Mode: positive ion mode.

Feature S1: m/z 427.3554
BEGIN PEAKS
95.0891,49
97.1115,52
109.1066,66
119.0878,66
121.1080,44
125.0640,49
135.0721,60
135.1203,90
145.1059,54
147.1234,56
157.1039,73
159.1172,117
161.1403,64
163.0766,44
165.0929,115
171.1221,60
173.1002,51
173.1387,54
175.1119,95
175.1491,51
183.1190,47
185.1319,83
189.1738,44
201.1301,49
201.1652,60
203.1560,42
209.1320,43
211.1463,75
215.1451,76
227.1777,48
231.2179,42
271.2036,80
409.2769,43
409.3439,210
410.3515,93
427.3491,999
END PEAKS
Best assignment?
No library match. Formula: undetermined. Precursor loses H2O to 409.3439. By mass alone: 161.1403 C6H17N4O+, 159.1172 C12H15+, 147.1234 C5H15N4O+. Retention 8.3 min.

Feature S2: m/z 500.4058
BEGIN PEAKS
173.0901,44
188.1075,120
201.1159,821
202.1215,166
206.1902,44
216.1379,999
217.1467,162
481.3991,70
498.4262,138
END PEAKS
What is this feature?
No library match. Candidate ion formulas, none certain: C27H54N3O5+ (72% of fragment height). Retention 9.2 min.

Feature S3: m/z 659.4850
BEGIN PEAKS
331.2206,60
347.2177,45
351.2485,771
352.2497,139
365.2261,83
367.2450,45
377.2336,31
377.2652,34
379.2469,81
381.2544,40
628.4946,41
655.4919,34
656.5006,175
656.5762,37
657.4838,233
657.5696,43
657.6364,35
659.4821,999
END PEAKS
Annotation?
Ion formula probably C40H67O7+. This ion alone may not settle the call. Some main peaks are unassigned, so the spectrum may be mixed. Retention 8.8 min.

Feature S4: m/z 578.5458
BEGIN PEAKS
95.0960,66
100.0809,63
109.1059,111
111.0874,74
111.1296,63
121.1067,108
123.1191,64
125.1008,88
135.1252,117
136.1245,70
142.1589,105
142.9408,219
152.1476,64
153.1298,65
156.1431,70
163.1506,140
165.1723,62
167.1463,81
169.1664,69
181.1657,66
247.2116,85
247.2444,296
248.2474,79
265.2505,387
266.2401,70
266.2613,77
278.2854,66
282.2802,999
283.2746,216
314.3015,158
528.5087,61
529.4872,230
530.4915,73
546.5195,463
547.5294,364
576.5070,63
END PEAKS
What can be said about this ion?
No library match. Candidate ion formulas, none certain: C37H72NO3+ (53% of fragment height). Precursor loses CH4O to 546.5195. By mass alone: 142.1589 C9H20N+. Retention 9.6 min.

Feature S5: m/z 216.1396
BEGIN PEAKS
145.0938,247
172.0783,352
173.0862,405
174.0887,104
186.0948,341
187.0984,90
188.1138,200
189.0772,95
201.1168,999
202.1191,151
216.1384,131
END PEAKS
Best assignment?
Ion formula probably C14H18NO+. This scan alone may not settle the call. Some main peaks are unassigned, so the spectrum may be mixed. Retention 8.9 min.

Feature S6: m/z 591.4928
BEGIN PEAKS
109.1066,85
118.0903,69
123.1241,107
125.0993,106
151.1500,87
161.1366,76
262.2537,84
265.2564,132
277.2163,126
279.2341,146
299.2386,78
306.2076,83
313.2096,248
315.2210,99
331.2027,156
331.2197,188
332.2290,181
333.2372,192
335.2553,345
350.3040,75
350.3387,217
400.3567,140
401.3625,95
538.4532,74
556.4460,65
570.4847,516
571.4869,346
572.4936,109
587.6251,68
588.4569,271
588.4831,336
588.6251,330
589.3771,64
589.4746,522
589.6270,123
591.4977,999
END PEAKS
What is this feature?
Ion formula probably C37H67O5+. This scan alone may not settle the call. Some main peaks are unassigned, so the spectrum may be mixed. Retention 9.7 min.

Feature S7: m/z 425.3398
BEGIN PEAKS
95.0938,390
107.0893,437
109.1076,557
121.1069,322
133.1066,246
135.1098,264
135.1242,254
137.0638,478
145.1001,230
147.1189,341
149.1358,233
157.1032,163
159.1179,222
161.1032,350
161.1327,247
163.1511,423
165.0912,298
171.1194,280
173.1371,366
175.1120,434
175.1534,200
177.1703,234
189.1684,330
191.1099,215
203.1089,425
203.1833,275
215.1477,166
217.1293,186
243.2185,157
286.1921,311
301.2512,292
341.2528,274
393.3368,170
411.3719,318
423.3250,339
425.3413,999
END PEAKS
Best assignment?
Ion formula probably C29H45O2+. Some main peaks are unassigned, so the spectrum may be mixed. Retention 8.4 min.

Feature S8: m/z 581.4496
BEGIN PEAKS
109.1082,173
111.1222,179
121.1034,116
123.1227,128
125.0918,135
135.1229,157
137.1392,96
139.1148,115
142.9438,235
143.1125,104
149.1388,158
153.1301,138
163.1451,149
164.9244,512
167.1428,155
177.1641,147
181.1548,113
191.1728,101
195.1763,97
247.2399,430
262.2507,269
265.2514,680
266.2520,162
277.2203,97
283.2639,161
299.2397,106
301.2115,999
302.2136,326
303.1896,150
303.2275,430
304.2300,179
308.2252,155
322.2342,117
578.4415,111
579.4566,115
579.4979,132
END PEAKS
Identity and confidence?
Composition C36H62NaO4+; not identified further. This scan alone may not settle the call. Retention 9.2 min.

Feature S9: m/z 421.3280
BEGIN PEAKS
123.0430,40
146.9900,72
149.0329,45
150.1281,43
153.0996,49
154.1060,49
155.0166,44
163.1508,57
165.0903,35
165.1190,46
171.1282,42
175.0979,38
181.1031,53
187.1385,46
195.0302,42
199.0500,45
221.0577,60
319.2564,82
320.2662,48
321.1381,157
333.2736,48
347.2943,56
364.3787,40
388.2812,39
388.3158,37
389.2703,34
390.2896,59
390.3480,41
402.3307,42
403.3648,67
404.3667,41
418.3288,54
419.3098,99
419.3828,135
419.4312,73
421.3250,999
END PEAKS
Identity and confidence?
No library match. Formula: undetermined. By mass alone: 150.1281 C10H16N+. Retention 8.6 min.

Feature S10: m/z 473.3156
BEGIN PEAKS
188.1094,271
202.1269,130
216.1399,999 C14H18NO+
217.1417,153
228.1360,119 C15H18NO+
231.1481,120 C14H19N2O+
241.1445,108
242.1545,284 C16H20NO+
243.1559,88
256.1690,549 C17H22NO+
257.1722,152
258.1839,455 C17H24NO+
271.1767,114
362.2274,100
373.1913,110 C24H25N2O2+
375.2054,181 C24H27N2O2+ loss of C7H14
389.2205,107 C25H29N2O2+ loss of C6H12
398.2303,89
412.2239,181
412.3536,82
413.2570,651 C28H33N2O+ loss of C3H8O
414.2607,173
415.2400,322 C27H31N2O2+ loss of C4H10
416.2421,91
417.2522,319 C27H33N2O2+ loss of C4H8
418.2486,91
429.2550,228 C28H33N2O2+ loss of C3H8
430.2575,117
441.2652,116
443.2676,914 C29H35N2O2+ loss of C2H6
444.2729,365
445.2818,80 C29H37N2O2+ loss of C2H4
456.2898,210 C31H38NO2+ loss of NH3
457.2836,217 C30H37N2O2+ loss of CH4
458.2903,169
473.3139,679 C31H41N2O2+ (precursor)
END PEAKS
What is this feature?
Ion formula probably C31H41N2O2+. Estimated probability 0.55. Retention 8.2 min.
Chance of each structure: CCOc1ccc2c(c1)C(C)=CC(C=CC=C1CC(C)N(CC)c3ccc(OCC)cc31)N2CC as [M+H]+: 7%; CCCN1C(=CC=CC2=[N+](CCC)c3ccc(OC)cc3C2(C)C)C(C)(C)c2cc(OC)ccc21 as [M]+: 4%; CCCCCCCN1C(=CC=Cc2oc3ccccc3[n+]2CCCCCCC)Oc2ccccc21 as [M]+: 3%; something else: 86%

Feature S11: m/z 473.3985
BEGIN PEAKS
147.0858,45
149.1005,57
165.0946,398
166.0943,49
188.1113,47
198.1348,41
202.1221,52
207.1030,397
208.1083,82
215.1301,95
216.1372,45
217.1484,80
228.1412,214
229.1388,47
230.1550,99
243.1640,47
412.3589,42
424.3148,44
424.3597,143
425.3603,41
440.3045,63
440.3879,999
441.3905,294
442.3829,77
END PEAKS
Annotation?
Ion formula probably C31H53O3+. Some main peaks are unassigned, so the spectrum may be mixed. Retention 9.6 min.

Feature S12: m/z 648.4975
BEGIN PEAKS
202.1254,250
217.1469,48
335.1522,41
336.1587,248 C21H22NO3+
337.1648,72
338.1741,41 C21H24NO3+
348.1607,46 C22H22NO3+
349.1663,579
350.1715,190
351.1805,215
352.1876,104 C22H26NO3+
362.1737,201
363.1789,56
364.1902,399 C23H26NO3+
365.1938,123
366.2042,84 C23H28NO3+
376.1899,45
404.2206,128
405.2235,50
535.3201,49
570.4305,75 C39H56NO2+ loss of C3H10O2
586.4238,48 C39H56NO3+ loss of C3H10O
614.4558,75 C41H60NO3+ loss of CH6O
615.4624,624
616.4681,293
617.4682,65
630.4863,999 C42H64NO3+ loss of H2O
631.4903,427
632.4927,125
END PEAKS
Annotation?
Ion formula probably C42H66NO4+. Estimated probability 0.57. Retention 9.0 min.

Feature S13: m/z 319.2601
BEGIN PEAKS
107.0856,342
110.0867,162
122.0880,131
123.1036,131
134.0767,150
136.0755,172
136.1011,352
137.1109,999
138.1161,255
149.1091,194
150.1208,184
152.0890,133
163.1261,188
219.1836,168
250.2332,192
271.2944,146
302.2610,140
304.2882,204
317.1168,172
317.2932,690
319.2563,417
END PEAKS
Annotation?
Composition C19H36NaO2+; not identified further. This ion alone may not settle the call. Retention 8.3 min.

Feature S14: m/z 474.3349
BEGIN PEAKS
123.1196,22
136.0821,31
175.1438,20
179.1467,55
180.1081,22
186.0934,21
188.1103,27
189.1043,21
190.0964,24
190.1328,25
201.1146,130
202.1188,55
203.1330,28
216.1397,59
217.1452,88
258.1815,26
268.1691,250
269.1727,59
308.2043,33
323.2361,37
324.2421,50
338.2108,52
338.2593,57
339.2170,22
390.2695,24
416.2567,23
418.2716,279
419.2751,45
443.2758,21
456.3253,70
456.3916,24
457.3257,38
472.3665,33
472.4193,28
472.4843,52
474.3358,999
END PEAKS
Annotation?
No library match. Formula: undetermined. Precursor loses H2O to 456.3253, C4H8 to 418.2716. Retention 8.5 min.

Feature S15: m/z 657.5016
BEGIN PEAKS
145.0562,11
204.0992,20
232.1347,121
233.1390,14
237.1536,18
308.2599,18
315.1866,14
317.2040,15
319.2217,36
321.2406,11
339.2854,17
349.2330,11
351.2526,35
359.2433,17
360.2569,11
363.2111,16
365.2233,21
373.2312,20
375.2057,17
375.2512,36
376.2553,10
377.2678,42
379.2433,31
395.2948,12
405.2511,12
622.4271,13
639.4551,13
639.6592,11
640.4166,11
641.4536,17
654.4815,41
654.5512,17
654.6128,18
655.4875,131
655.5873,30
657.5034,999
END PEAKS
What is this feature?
Ion formula probably C39H70NaO6+. This scan alone may not settle the call. Retention 9.0 min.

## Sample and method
Source given for the study: animalia
Acquired on: maXis
Preparation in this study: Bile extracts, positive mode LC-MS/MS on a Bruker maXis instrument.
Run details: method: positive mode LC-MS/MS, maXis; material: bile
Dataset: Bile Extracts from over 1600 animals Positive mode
Tags: Bile Acids, Animals, Bile Salts
Repository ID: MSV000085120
